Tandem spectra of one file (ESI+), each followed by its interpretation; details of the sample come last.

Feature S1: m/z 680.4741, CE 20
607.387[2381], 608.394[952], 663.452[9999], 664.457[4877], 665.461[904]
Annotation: Neutral losses: NH3 to 663.452. Candidate ion formulas, none certain: C38H66NO9+ (100% of fragment height). It comes off at 0.2 min.

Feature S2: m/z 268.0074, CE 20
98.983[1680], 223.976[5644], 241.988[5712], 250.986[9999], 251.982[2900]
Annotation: Reads as inorganic or metal-containing ion. (p = 0.80). It comes off at 1.1 min.

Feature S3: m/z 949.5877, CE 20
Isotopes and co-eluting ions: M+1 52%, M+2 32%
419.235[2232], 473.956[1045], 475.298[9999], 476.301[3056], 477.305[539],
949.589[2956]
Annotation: Likely formula C28H43O4P ([2M+H]+, ion C56H87O8P2+). This ion alone may not settle the call. (p = 0.75). It comes off at 1.2 min.

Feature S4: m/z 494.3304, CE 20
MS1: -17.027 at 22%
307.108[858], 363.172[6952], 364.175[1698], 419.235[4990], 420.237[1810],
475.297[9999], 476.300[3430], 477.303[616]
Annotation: Best ion formula, uncertain: C28H47NO4P+. What was isolated is the M+2 isotope of that ion. (p = 0.64). It comes off at 1.3 min.

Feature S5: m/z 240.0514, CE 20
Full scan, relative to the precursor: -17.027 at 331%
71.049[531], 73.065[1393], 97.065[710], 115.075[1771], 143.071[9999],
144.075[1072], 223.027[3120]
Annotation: Neutral losses: NH3 to 223.027. Candidate ion formulas, none certain: C10H11ClN3O2+ (100% of fragment height); C7H14NO6S+ (90% of fragment height). Top candidate: [M+H]+ of C10H10ClN3O2. It comes off at 1.4 min.

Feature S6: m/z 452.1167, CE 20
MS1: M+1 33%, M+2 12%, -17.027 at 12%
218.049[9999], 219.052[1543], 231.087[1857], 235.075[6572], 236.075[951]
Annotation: Candidate ion formulas, none certain: C20H22NO11+ (100% of fragment height). It comes off at 1.5 min.

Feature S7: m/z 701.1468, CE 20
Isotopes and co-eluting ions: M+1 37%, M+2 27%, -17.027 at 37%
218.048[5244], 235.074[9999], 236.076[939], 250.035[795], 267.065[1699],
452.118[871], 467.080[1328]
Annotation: Candidate ion formulas, none certain: C31H29N2O17+ (100% of fragment height). It comes off at 1.5 min.

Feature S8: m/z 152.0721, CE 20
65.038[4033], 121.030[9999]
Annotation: Neutral losses: CH5N to 121.030. Ion formula C8H10NO2+; adduct and structure open. A better scan would help confirm this. (p = 0.98). It comes off at 1.6 min.

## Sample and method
Organism: Homo sapiens
Instrument: Bruker Impact II QqTOF
Study design: Serum metabolomics of adults with NAFLD-related cirrhosis, grouped as compensated or decompensated at baseline. The study asks whether serum metabolic signatures support gut microbial signatures of hepatic decompensation.
Preparation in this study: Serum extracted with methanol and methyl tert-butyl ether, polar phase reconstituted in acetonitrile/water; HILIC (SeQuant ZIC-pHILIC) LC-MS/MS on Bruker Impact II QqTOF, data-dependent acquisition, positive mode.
Run details: method: HILIC; SeQuant ZIC-pHILIC Column; Bruker Impact II QqTOF; clinical group: decompensated NAFLD-related cirrhosis; material: serum; chromatography: HILIC; SeQuant ZIC-pHILIC Column
Title: Cirrhosis-related metabolomics study
Repository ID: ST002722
